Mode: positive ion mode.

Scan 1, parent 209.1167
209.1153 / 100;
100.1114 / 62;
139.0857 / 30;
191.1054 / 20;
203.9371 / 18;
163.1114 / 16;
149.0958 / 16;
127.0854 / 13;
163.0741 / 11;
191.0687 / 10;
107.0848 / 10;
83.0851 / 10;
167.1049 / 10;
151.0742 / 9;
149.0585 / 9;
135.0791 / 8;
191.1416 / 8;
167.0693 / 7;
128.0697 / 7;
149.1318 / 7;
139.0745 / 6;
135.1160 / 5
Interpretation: Tentative composition C12H17O3+. Eluted at 897 s.

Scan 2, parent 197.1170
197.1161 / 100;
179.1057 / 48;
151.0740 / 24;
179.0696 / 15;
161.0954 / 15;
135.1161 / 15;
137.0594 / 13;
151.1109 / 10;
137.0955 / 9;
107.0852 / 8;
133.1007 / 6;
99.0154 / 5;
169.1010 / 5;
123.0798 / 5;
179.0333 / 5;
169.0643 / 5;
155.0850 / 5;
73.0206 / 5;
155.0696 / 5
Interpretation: [M+H]+ of C11H16O3; probably Loliolide, CC1(C)CC(O)CC2(C)OC(=O)C=C12 or a near isomer. (p = 0.80). Eluted at 927 s.
Possible structures for C11H16O3 [M+H]+ (probability): Loliolide, CC1(C)CC(O)CC2(C)OC(=O)C=C12: 0.43; something else: 0.57
Annotated peaks: 107.0852 = C8H11+ loss of C3H6O3; 123.0798 = C8H11O+ loss of C3H6O2; 133.1007 = C10H13+ loss of CH2O2 + H2O; 135.1161 = C10H15+ loss of CH2O3; 137.0594 = C8H9O2+ loss of C3H8O; 137.0955 = C9H13O+ loss of C2H4O2; 151.0740 = C9H11O2+ loss of C2H6O; 151.1109 = C10H15O+ loss of CH2O2; 155.0696 = C8H11O3+ loss of C3H6; 161.0954 = C11H13O+ loss of 2 H2O; 179.1057 = C11H15O2+ loss of H2O; 197.1161 = C11H17O3+ (precursor)

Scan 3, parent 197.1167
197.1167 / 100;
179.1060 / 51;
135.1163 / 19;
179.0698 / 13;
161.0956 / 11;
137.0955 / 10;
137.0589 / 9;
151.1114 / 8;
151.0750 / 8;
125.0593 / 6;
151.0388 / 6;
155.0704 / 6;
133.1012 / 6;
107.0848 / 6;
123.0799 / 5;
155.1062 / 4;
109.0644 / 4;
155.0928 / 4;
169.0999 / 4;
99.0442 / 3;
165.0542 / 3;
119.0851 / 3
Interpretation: [M+H]+ of C11H16O3; probably Loliolide, CC1(C)CC(O)CC2(C)OC(=O)C=C12 or a near isomer. (p = 0.82). Eluted at 902 s.
Possible structures for C11H16O3 [M+H]+ (probability): Loliolide, CC1(C)CC(O)CC2(C)OC(=O)C=C12: 0.42; something else: 0.58
Annotated peaks: 99.0442 = C5H7O2+ loss of C6H10O; 107.0848 = C8H11+ loss of C3H6O3; 109.0644 = C7H9O+ loss of C4H8O2; 119.0851 = C9H11+ loss of C2H6O3; 123.0799 = C8H11O+ loss of C3H6O2; 125.0593 = C7H9O2+ loss of C4H8O; 133.1012 = C10H13+ loss of CH2O2 + H2O; 135.1163 = C10H15+ loss of CH2O3; 137.0589 = C8H9O2+ loss of C3H8O; 137.0955 = C9H13O+ loss of C2H4O2; 151.0750 = C9H11O2+ loss of C2H6O; 151.1114 = C10H15O+ loss of CH2O2; 155.0704 = C8H11O3+ loss of C3H6; 155.1062 = C9H15O2+ loss of C2H2O; 161.0956 = C11H13O+ loss of 2 H2O; 179.1060 = C11H15O2+ loss of H2O; 197.1167 = C11H17O3+ (precursor)

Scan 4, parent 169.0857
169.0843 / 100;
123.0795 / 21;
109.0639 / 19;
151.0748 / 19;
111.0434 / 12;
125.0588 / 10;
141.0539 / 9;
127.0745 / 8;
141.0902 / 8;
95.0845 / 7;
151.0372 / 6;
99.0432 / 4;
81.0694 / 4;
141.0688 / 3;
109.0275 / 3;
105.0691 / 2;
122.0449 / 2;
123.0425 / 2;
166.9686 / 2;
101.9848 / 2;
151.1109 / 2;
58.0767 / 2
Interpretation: C9H13O3+; most likely C9H12O3 as [M+H]+. No structure assigned. (p = 0.82). Eluted at 906 s.
Possible structures for C9H12O3 [M+H]+ (probability): 3-methyl-2-(3-oxobutyl)-2H-furan-5-one, CC(=O)CCC1OC(=O)C=C1C: 0.11; 3,5-dimethyl-5-(2-oxopropyl)furan-2-one, CC(=O)CC1(C)C=C(C)C(=O)O1: 0.04; 8-oxaspiro[4.5]decane-7,9-dione, O=C1CC2(CCCC2)CC(=O)O1: 0.03; something else: 0.82
Annotated peaks: 81.0694 = C6H9+ loss of C3H4O3; 95.0845 = C7H11+ loss of C2H2O3; 99.0432 = C5H7O2+ loss of C4H6O; 105.0691 = C8H9+ loss of CH2O2 + H2O; 109.0275 = C6H5O2+ loss of C3H8O; 109.0639 = C7H9O+ loss of C2H4O2; 111.0434 = C6H7O2+ loss of C3H6O; 123.0425 = C7H7O2+ loss of C2H6O; 123.0795 = C8H11O+ loss of CH2O2; 125.0588 = C7H9O2+ loss of C2H4O; 127.0745 = C7H11O2+ loss of C2H2O; 141.0539 = C7H9O3+ loss of C2H4; 141.0902 = C8H13O2+ loss of CO; 151.0748 = C9H11O2+ loss of H2O; 169.0843 = C9H13O3+ (precursor)

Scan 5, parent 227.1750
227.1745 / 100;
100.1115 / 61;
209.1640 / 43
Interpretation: Tentatively 1,8-diazacyclotetradecane-2,7-dione, O=C1CCCCC(=O)NCCCCCCN1 (C12H22N2O2, [M+H]+). (p = 0.64). Eluted at 905 s.
Possible structures for C12H22N2O2 [M+H]+ (probability): 1,8-diazacyclotetradecane-2,7-dione, O=C1CCCCC(=O)NCCCCCCN1: 0.64; something else: 0.36
Annotated peaks: 100.1115 = C6H14N+ loss of C6H9NO2; 209.1640 = C12H21N2O+ loss of H2O; 227.1745 = C12H23N2O2+ (precursor)

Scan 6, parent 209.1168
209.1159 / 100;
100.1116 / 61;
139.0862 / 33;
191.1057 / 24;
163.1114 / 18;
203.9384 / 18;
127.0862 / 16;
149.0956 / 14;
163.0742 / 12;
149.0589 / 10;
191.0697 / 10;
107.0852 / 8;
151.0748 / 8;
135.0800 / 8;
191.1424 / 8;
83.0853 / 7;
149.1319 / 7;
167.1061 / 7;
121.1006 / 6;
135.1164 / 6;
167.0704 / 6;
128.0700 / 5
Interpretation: Tentative composition C12H17O3+. Eluted at 890 s.

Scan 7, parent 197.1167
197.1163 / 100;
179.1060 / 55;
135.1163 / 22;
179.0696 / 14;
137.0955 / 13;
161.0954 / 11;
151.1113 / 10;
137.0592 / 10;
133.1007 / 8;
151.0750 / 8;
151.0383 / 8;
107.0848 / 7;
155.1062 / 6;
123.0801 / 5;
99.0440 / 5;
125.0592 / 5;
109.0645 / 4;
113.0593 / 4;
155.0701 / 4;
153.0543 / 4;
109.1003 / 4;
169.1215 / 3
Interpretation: [M+H]+ of C11H16O3; probably Loliolide, CC1(C)CC(O)CC2(C)OC(=O)C=C12 or a near isomer. (p = 0.81). Eluted at 887 s.
Possible structures for C11H16O3 [M+H]+ (probability): Loliolide, CC1(C)CC(O)CC2(C)OC(=O)C=C12: 0.42; something else: 0.58
Annotated peaks: 99.0440 = C5H7O2+ loss of C6H10O; 107.0848 = C8H11+ loss of C3H6O3; 109.0645 = C7H9O+ loss of C4H8O2; 109.1003 = C8H13+ loss of C3H4O3; 113.0593 = C6H9O2+ loss of C5H8O; 123.0801 = C8H11O+ loss of C3H6O2; 125.0592 = C7H9O2+ loss of C4H8O; 133.1007 = C10H13+ loss of CH2O2 + H2O; 135.1163 = C10H15+ loss of CH2O3; 137.0592 = C8H9O2+ loss of C3H8O; 137.0955 = C9H13O+ loss of C2H4O2; 151.0750 = C9H11O2+ loss of C2H6O; 151.1113 = C10H15O+ loss of CH2O2; 153.0543 = C8H9O3+ loss of C3H8; 155.0701 = C8H11O3+ loss of C3H6; 155.1062 = C9H15O2+ loss of C2H2O; 161.0954 = C11H13O+ loss of 2 H2O; 169.1215 = C10H17O2+ loss of CO; 179.1060 = C11H15O2+ loss of H2O; 197.1163 = C11H17O3+ (precursor)

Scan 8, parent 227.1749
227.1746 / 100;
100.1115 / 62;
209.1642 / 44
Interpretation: Tentatively 1,8-diazacyclotetradecane-2,7-dione, O=C1CCCCC(=O)NCCCCCCN1 (C12H22N2O2, [M+H]+). (p = 0.65). Eluted at 918 s.
Possible structures for C12H22N2O2 [M+H]+ (probability): 1,8-diazacyclotetradecane-2,7-dione, O=C1CCCCC(=O)NCCCCCCN1: 0.65; something else: 0.35
Annotated peaks: 100.1115 = C6H14N+ loss of C6H9NO2; 209.1642 = C12H21N2O+ loss of H2O; 227.1746 = C12H23N2O2+ (precursor)

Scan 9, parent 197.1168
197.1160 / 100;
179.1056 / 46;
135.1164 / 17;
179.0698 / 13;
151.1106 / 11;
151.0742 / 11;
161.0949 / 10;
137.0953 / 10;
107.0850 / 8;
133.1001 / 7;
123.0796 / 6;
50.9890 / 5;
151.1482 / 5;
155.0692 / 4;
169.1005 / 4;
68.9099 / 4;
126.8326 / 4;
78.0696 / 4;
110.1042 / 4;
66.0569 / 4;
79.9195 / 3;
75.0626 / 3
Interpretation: [M+H]+ of C11H16O3; probably Loliolide, CC1(C)CC(O)CC2(C)OC(=O)C=C12 or a near isomer. (p = 0.78). Eluted at 915 s.
Possible structures for C11H16O3 [M+H]+ (probability): Loliolide, CC1(C)CC(O)CC2(C)OC(=O)C=C12: 0.42; something else: 0.58
Annotated peaks: 107.0850 = C8H11+ loss of C3H6O3; 123.0796 = C8H11O+ loss of C3H6O2; 133.1001 = C10H13+ loss of CH2O2 + H2O; 135.1164 = C10H15+ loss of CH2O3; 137.0953 = C9H13O+ loss of C2H4O2; 151.0742 = C9H11O2+ loss of C2H6O; 151.1106 = C10H15O+ loss of CH2O2; 155.0692 = C8H11O3+ loss of C3H6; 161.0949 = C11H13O+ loss of 2 H2O; 179.1056 = C11H15O2+ loss of H2O; 197.1160 = C11H17O3+ (precursor)

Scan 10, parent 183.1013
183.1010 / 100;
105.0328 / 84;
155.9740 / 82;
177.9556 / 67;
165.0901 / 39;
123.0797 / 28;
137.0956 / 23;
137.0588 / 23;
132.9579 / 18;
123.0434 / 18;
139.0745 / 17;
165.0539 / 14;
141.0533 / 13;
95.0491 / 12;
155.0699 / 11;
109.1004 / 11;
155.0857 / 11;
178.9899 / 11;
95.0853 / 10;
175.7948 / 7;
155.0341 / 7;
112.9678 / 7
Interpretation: C10H15O3+; most likely C10H14O3 as [M+H]+. No structure assigned. (p = 0.79). Eluted at 916 s.
Annotated peaks: 95.0491 = C6H7O+ loss of C4H8O2; 95.0853 = C7H11+ loss of C3H4O3; 105.0328 = C7H5O+ loss of C3H10O2; 109.1004 = C8H13+ loss of C2H2O3; 123.0434 = C7H7O2+ loss of C3H8O; 123.0797 = C8H11O+ loss of C2H4O2; 137.0588 = C8H9O2+ loss of C2H6O; 137.0956 = C9H13O+ loss of CH2O2; 139.0745 = C8H11O2+ loss of C2H4O; 141.0533 = C7H9O3+ loss of C3H6; 155.0699 = C8H11O3+ loss of C2H4; 165.0901 = C10H13O2+ loss of H2O; 183.1010 = C10H15O3+ (precursor)

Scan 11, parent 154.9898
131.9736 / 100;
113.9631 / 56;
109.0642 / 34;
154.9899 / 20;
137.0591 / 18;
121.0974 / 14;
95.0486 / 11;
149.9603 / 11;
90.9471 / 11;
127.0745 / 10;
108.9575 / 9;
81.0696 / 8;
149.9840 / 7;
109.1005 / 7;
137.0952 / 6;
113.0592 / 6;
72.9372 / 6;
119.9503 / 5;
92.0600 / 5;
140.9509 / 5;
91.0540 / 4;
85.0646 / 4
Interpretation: Reads as inorganic or metal-containing ion. (p = 0.80). Eluted at 896 s.

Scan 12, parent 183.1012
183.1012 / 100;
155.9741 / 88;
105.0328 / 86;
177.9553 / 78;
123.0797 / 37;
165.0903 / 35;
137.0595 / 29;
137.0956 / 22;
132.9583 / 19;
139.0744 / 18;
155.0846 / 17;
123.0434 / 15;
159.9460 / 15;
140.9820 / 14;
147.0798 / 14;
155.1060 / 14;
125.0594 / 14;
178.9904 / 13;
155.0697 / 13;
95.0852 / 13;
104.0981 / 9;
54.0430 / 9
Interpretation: C10H15O3+; most likely C10H14O3 as [M+H]+. No structure assigned. (p = 0.77). Eluted at 917 s.
Annotated peaks: 95.0852 = C7H11+ loss of C3H4O3; 105.0328 = C7H5O+ loss of C3H10O2; 123.0434 = C7H7O2+ loss of C3H8O; 123.0797 = C8H11O+ loss of C2H4O2; 125.0594 = C7H9O2+ loss of C3H6O; 137.0595 = C8H9O2+ loss of C2H6O; 137.0956 = C9H13O+ loss of CH2O2; 139.0744 = C8H11O2+ loss of C2H4O; 147.0798 = C10H11O+ loss of 2 H2O; 155.0697 = C8H11O3+ loss of C2H4; 155.1060 = C9H15O2+ loss of CO; 165.0903 = C10H13O2+ loss of H2O; 183.1012 = C10H15O3+ (precursor)

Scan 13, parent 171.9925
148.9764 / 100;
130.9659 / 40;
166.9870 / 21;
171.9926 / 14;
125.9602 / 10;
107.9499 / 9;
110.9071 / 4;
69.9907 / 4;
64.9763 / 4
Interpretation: Reads as inorganic or metal-containing ion. (p = 0.80). Eluted at 889 s.

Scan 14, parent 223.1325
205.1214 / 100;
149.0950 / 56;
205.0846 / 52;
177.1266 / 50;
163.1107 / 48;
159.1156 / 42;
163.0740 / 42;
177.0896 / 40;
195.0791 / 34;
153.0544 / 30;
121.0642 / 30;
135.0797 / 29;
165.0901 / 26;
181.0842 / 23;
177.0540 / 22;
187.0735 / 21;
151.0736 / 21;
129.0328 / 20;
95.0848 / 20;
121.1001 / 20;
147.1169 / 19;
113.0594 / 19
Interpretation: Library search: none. Formula: undetermined. Precursor loses H2O to 205.1214, CH2O2 to 177.1266, C2H4O2 to 163.1107, CH2O2 + H2O to 159.1156. By mass alone: 163.1107 C11H15O+, 149.0950 C10H13O+, 135.0797 C9H11O+, 121.1001 C9H13+, 121.0642 C8H9O+, 113.0594 C6H9O2+, 95.0848 C7H11+. Eluted at 909 s.

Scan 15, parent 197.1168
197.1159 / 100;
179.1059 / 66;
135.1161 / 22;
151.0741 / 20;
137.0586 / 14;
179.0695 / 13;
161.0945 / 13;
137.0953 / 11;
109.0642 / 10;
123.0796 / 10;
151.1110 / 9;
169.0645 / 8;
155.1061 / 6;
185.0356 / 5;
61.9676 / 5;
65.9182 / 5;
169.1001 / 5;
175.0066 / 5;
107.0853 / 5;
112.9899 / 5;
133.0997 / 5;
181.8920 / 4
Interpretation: [M+H]+ of C11H16O3; probably Loliolide, CC1(C)CC(O)CC2(C)OC(=O)C=C12 or a near isomer. (p = 0.79). Eluted at 926 s.
Possible structures for C11H16O3 [M+H]+ (probability): Loliolide, CC1(C)CC(O)CC2(C)OC(=O)C=C12: 0.43; something else: 0.57
Annotated peaks: 107.0853 = C8H11+ loss of C3H6O3; 109.0642 = C7H9O+ loss of C4H8O2; 123.0796 = C8H11O+ loss of C3H6O2; 133.0997 = C10H13+ loss of CH2O2 + H2O; 135.1161 = C10H15+ loss of CH2O3; 137.0586 = C8H9O2+ loss of C3H8O; 137.0953 = C9H13O+ loss of C2H4O2; 151.0741 = C9H11O2+ loss of C2H6O; 151.1110 = C10H15O+ loss of CH2O2; 155.1061 = C9H15O2+ loss of C2H2O; 161.0945 = C11H13O+ loss of 2 H2O; 179.1059 = C11H15O2+ loss of H2O; 197.1159 = C11H17O3+ (precursor)

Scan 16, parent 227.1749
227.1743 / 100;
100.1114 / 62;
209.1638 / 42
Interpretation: Tentatively 1,8-diazacyclotetradecane-2,7-dione, O=C1CCCCC(=O)NCCCCCCN1 (C12H22N2O2, [M+H]+). (p = 0.65). Eluted at 919 s.
Possible structures for C12H22N2O2 [M+H]+ (probability): 1,8-diazacyclotetradecane-2,7-dione, O=C1CCCCC(=O)NCCCCCCN1: 0.65; something else: 0.35
Annotated peaks: 100.1114 = C6H14N+ loss of C6H9NO2; 209.1638 = C12H21N2O+ loss of H2O; 227.1743 = C12H23N2O2+ (precursor)

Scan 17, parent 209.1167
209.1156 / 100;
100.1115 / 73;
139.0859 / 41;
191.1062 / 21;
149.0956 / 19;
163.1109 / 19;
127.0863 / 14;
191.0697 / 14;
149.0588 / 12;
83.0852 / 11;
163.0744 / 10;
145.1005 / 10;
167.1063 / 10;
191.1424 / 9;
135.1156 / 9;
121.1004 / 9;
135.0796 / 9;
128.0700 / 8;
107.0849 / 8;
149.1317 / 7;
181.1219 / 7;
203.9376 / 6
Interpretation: Tentative composition C12H17O3+. Eluted at 905 s.

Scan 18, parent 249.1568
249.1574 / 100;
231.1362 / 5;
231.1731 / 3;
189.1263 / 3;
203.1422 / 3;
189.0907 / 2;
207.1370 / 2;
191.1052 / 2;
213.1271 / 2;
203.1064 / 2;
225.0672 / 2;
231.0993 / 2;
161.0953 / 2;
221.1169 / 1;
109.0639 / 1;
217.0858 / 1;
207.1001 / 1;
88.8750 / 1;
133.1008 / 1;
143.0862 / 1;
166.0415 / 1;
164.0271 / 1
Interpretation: Tentative composition C12H22N2NaO2+. This ion alone may not settle the call. Eluted at 893 s.

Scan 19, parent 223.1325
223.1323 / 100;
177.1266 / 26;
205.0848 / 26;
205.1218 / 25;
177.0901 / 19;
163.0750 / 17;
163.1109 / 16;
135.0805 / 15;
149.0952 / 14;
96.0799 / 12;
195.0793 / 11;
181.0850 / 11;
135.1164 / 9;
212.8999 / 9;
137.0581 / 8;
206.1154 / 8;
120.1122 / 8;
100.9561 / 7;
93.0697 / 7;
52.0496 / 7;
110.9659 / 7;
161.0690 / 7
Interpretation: Tentative composition C13H19O3+. (p = 0.84). Eluted at 928 s.
Possible structures for C13H18O3 [M+H]+ (probability): COC1=C2C3CCCC3(O)CC2(C)CC1=O: 0.11; CC1=C2CC(C(=O)O)CCC(C)C2CC1=O: 0.05; something else: 0.84
Annotated peaks: 93.0697 = C7H9+ loss of C6H10O3; 135.0805 = C9H11O+ loss of C4H8O2; 135.1164 = C10H15+ loss of C3H4O3; 137.0581 = C8H9O2+ loss of C5H10O; 149.0952 = C10H13O+ loss of C3H6O2; 163.0750 = C10H11O2+ loss of C3H8O; 163.1109 = C11H15O+ loss of C2H4O2; 177.0901 = C11H13O2+ loss of C2H6O; 177.1266 = C12H17O+ loss of CH2O2; 181.0850 = C10H13O3+ loss of C3H6; 205.1218 = C13H17O2+ loss of H2O; 223.1323 = C13H19O3+ (precursor)

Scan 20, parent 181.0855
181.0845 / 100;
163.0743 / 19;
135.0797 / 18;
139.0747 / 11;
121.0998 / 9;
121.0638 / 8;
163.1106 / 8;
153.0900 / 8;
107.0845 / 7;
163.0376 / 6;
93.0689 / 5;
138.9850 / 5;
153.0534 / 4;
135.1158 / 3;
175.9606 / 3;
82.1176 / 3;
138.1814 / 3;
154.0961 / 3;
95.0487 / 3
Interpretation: C10H13O3+; most likely C10H12O3 as [M+H]+. No structure assigned. (p = 0.84). Eluted at 915 s.
Annotated peaks: 93.0689 = C7H9+ loss of C3H4O3; 95.0487 = C6H7O+ loss of C4H6O2; 107.0845 = C8H11+ loss of C2H2O3; 121.0638 = C8H9O+ loss of C2H4O2; 135.0797 = C9H11O+ loss of CH2O2; 139.0747 = C8H11O2+ loss of C2H2O; 153.0534 = C8H9O3+ loss of C2H4; 153.0900 = C9H13O2+ loss of CO; 163.0743 = C10H11O2+ loss of H2O; 181.0845 = C10H13O3+ (precursor)

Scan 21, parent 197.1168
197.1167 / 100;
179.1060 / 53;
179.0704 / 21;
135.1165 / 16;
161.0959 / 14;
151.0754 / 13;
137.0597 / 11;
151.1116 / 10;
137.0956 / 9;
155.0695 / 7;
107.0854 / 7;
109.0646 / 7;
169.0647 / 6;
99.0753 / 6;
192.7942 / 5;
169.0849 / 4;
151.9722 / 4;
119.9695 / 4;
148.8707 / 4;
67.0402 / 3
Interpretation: Tentatively Loliolide, CC1(C)CC(O)CC2(C)OC(=O)C=C12 (C11H16O3, [M+H]+). A better scan would help confirm this. (p = 0.58). Eluted at 914 s.
Possible structures for C11H16O3 [M+H]+ (probability): Loliolide, CC1(C)CC(O)CC2(C)OC(=O)C=C12: 0.58; something else: 0.42
Annotated peaks: 107.0854 = C8H11+ loss of C3H6O3; 109.0646 = C7H9O+ loss of C4H8O2; 135.1165 = C10H15+ loss of CH2O3; 137.0597 = C8H9O2+ loss of C3H8O; 137.0956 = C9H13O+ loss of C2H4O2; 151.0754 = C9H11O2+ loss of C2H6O; 151.1116 = C10H15O+ loss of CH2O2; 155.0695 = C8H11O3+ loss of C3H6; 161.0959 = C11H13O+ loss of 2 H2O; 169.0849 = C9H13O3+ loss of C2H4; 179.1060 = C11H15O2+ loss of H2O; 197.1167 = C11H17O3+ (precursor)

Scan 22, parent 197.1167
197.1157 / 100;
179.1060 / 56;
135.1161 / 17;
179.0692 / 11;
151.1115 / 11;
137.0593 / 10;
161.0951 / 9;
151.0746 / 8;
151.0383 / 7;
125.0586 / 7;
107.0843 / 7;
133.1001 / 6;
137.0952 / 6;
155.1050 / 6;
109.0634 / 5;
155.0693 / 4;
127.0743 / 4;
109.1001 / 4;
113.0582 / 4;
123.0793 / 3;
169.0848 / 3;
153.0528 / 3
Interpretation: [M+H]+ of C11H16O3; probably Loliolide, CC1(C)CC(O)CC2(C)OC(=O)C=C12 or a near isomer. (p = 0.83). Eluted at 889 s.
Possible structures for C11H16O3 [M+H]+ (probability): Loliolide, CC1(C)CC(O)CC2(C)OC(=O)C=C12: 0.43; something else: 0.57
Annotated peaks: 107.0843 = C8H11+ loss of C3H6O3; 109.0634 = C7H9O+ loss of C4H8O2; 109.1001 = C8H13+ loss of C3H4O3; 113.0582 = C6H9O2+ loss of C5H8O; 123.0793 = C8H11O+ loss of C3H6O2; 125.0586 = C7H9O2+ loss of C4H8O; 127.0743 = C7H11O2+ loss of C4H6O; 133.1001 = C10H13+ loss of CH2O2 + H2O; 135.1161 = C10H15+ loss of CH2O3; 137.0593 = C8H9O2+ loss of C3H8O; 137.0952 = C9H13O+ loss of C2H4O2; 151.0746 = C9H11O2+ loss of C2H6O; 151.1115 = C10H15O+ loss of CH2O2; 155.0693 = C8H11O3+ loss of C3H6; 155.1050 = C9H15O2+ loss of C2H2O; 161.0951 = C11H13O+ loss of 2 H2O; 169.0848 = C9H13O3+ loss of C2H4; 179.1060 = C11H15O2+ loss of H2O; 197.1157 = C11H17O3+ (precursor)

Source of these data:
Source given for the study: environmental samples
Mass spectrometer: LTQ Orbitrap Elite
Material: sea spray aerosol on filter
Data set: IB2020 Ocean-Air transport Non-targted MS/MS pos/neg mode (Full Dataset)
